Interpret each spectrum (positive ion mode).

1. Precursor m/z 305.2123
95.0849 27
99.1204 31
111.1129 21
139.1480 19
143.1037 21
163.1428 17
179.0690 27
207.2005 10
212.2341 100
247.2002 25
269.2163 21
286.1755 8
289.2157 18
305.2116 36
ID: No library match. No formula scored well. Fragments with one fitting formula: 163.1428 C7H19N2O2+, 139.1480 C10H19+. RT 356 s.

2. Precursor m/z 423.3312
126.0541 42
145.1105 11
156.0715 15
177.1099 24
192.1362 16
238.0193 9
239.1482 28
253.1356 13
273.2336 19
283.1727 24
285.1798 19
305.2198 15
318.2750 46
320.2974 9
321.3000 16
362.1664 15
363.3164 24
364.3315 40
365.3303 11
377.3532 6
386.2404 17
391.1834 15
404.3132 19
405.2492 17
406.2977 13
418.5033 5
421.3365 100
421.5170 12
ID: Best ion formula, uncertain: C22H47O7+. This scan alone may not settle the call. Much of the strong signal is not assigned to this ion. RT 349 s.

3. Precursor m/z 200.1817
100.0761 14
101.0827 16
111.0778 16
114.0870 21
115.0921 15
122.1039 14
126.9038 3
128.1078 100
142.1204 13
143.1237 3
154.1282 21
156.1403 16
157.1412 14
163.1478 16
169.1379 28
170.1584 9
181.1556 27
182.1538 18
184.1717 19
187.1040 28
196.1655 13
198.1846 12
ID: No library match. No formula scored well. RT 350 s.

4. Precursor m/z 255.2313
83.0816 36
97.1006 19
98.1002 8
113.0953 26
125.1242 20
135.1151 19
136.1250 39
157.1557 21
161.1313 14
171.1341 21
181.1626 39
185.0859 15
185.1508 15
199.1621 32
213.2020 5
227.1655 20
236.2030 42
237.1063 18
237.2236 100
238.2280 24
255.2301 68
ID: Ion C16H31O2+, likely [M+H]+ of C16H30O2; structure open. RT 348 s.

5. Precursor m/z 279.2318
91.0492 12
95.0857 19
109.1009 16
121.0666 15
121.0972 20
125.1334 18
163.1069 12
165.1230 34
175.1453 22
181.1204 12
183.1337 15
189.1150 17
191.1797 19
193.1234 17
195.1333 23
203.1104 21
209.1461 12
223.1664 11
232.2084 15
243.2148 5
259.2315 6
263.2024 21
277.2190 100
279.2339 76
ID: The ion is C18H31O2+. This scan alone may not settle the call. Much of the strong signal is not assigned to this ion. RT 354 s.

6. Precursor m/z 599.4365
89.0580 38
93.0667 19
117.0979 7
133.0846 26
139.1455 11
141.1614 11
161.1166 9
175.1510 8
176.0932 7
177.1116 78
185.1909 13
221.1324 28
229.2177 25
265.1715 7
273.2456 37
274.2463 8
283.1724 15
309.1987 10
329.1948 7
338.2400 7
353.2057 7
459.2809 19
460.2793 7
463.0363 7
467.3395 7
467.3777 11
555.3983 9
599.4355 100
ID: Ion C30H63O11+, likely [M+H]+ of C30H62O11; structure open. RT 348 s.
Peak formulas, by exact mass: m/z 599.4355 C30H63O11+ precursor | m/z 467.3395 C27H47O6+ (loss of C3H16O5) | m/z 459.2809 C20H43O11+ (loss of C10H20) | m/z 329.1948 C17H29O6+ | m/z 283.1724 C12H27O7+ | m/z 229.2177 C14H29O2+ | m/z 221.1324 C17H17+ | m/z 185.1909 C12H25O+ | m/z 177.1116 C8H17O4+ | m/z 161.1166 C8H17O3+ | m/z 133.0846 C6H13O3+
Structure candidates for C30H62O11 [M+H]+, most likely first: CCCCCCCCCCOCCOCCOCCOCCOCCOCCOCCOCCOCCOCCO 0.18 | CCCCCCCCCCC(O)COCCOCCOCCOCCOCCOCCOCCOCCOCCO 0.11 | CCCCCCCCCCCCOOCCOCCOCCOCCOCCOCCOCCOCCOCCO 0.11 | CCCCCCC(CCC)OCCOCCOCCOCCOCCOCCOCCOCCOCCOCCO 0.07 | CCCCCCCOCCOCCOCCOCCOCCOCCOCCOCCOCCOCCOC(C)C 0.06 | none of these 0.47

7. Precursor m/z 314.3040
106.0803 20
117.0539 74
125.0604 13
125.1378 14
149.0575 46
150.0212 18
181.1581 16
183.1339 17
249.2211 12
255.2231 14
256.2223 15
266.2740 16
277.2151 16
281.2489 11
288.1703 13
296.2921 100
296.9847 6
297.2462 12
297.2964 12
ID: Best ion formula, uncertain: C19H40NO2+. Much of the strong signal is not assigned to this ion. RT 355 s.

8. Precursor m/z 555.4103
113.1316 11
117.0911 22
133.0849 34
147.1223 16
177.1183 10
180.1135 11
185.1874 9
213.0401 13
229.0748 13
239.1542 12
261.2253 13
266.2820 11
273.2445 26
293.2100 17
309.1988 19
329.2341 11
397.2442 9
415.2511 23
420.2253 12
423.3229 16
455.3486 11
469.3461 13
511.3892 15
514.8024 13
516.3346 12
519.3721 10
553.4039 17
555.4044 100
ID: Best ion formula, uncertain: C28H59O10+. This scan alone may not settle the call. RT 349 s.

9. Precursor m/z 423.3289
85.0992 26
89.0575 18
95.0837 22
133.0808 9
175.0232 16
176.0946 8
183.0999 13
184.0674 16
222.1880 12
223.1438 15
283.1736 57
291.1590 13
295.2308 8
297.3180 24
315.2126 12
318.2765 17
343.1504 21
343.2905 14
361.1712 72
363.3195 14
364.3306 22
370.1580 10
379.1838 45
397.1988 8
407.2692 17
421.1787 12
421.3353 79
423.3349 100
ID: Best ion formula, uncertain: C22H47O7+. This scan alone may not settle the call. Much of the strong signal is not assigned to this ion. RT 353 s.

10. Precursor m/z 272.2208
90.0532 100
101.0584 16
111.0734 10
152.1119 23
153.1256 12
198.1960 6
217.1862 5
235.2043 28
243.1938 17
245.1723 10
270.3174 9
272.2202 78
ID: The ion is C15H30NO3+. This scan alone may not settle the call. Much of the strong signal is not assigned to this ion. RT 349 s.

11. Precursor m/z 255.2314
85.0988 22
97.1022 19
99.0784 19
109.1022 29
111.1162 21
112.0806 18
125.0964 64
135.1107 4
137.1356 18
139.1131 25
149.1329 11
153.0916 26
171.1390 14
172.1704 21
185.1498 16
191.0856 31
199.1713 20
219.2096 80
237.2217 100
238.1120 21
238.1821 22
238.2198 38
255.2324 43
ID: Ion C16H31O2+, likely [M+H]+ of C16H30O2; structure open. RT 352 s.
Peak formulas, by exact mass: m/z 255.2324 C16H31O2+ precursor | m/z 237.2217 C16H29O+ (loss of H2O) | m/z 219.2096 C16H27+ (loss of 2 H2O) | m/z 171.1390 C10H19O2+ (loss of C6H12) | m/z 125.0964 C8H13O+ (loss of C8H18O) | m/z 111.1162 C8H15+ (loss of C8H16O2) | m/z 109.1022 C8H13+ (loss of C8H18O2) | m/z 97.1022 C7H13+ (loss of C9H18O2)
Structure candidates for C16H30O2 [M+H]+, most likely first: 5-hexadecanolide, CCCCCCCCCCCC1CCCC(=O)O1 0.30 | 5-Dodecyldihydro-2(3H)-furanone, CCCCCCCCCCCCC1CCC(=O)O1 0.08 | 11-hexyl-oxacycloundecan-2-one, CCCCCCC1CCCCCCCCC(=O)O1 0.03 | none of these 0.59

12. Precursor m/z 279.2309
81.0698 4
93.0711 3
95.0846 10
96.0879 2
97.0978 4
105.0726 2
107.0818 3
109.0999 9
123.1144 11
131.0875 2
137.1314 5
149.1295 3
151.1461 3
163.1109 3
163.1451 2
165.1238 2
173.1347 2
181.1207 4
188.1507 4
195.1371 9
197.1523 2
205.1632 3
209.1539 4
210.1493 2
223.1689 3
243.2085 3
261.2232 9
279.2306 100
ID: The ion is C18H31O2+. RT 358 s.

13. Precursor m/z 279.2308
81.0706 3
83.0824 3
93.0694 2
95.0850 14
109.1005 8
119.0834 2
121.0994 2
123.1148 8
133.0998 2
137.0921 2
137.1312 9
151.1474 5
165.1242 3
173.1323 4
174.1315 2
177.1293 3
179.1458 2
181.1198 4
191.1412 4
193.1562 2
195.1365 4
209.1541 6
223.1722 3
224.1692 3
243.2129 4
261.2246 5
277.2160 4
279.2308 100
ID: The ion is C18H31O2+. RT 357 s.

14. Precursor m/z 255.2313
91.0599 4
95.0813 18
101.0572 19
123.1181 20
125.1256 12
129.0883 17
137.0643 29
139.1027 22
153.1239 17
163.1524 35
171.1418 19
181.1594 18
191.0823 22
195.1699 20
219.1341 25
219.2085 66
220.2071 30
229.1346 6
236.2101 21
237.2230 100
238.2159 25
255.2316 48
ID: Ion C16H31O2+, likely [M+H]+ of C16H30O2; structure open. Much of the strong signal is not assigned to this ion. RT 349 s.

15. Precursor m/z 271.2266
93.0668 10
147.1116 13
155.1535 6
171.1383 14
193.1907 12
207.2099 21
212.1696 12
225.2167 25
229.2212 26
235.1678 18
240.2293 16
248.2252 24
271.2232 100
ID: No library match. No formula scored well. Mass differences fit CH2O2 + H2O to 207.2099. RT 357 s.

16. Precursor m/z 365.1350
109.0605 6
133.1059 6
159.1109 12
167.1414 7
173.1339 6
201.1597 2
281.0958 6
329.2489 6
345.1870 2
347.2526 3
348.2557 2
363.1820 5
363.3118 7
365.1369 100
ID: Best ion formula, uncertain: C20H22NaO5+. Another ion of the same compound would help confirm this. RT 358 s.

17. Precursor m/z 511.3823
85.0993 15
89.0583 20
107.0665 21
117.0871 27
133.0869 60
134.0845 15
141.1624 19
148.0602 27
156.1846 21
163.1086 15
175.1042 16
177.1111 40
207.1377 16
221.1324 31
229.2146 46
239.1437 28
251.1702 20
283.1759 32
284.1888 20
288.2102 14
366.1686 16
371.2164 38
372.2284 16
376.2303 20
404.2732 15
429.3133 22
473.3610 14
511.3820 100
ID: Best ion formula, uncertain: C26H55O9+. Much of the strong signal is not assigned to this ion. RT 349 s.

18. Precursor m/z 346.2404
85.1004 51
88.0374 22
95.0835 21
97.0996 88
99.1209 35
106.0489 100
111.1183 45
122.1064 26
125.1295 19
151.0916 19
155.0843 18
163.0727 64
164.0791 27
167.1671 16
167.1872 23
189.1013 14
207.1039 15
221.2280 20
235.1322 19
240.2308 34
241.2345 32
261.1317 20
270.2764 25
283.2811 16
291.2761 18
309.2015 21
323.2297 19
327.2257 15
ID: Best ion formula, uncertain: C18H36NO3S+. Much of the strong signal is not assigned to this ion. RT 356 s.

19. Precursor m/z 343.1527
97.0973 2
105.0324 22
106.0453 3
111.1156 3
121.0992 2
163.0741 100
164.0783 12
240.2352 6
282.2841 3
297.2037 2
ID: [M+H]+ of C20H22O5, probably Di(propylene glycol) dibenzoate, CC(COCC(C)OC(=O)c1ccccc1)OC(=O)c1ccccc1. This scan alone may not settle the call. RT 357 s.
Peak formulas, by exact mass: m/z 163.0741 C10H11O2+ from *CC(C)OC(=O)c1ccccc1 | m/z 105.0324 C7H5O+ benzoyl
Structure candidates for C20H22O5 [M+H]+, most likely first: Di(propylene glycol) dibenzoate, CC(COCC(C)OC(=O)c1ccccc1)OC(=O)c1ccccc1 0.74 | 2-(2-benzoyloxypropoxy)propyl benzoate, CC(COC(=O)c1ccccc1)OCC(C)OC(=O)c1ccccc1 0.05 | none of these 0.21

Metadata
Organism or sample type: Homo sapiens
Acquired on: maXis
Preparation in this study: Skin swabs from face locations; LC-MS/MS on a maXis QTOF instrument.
Sample metadata: treatment: Colgate facial cleanser; material: facial skin swab; time: day 1, 0 hours after first use
Project: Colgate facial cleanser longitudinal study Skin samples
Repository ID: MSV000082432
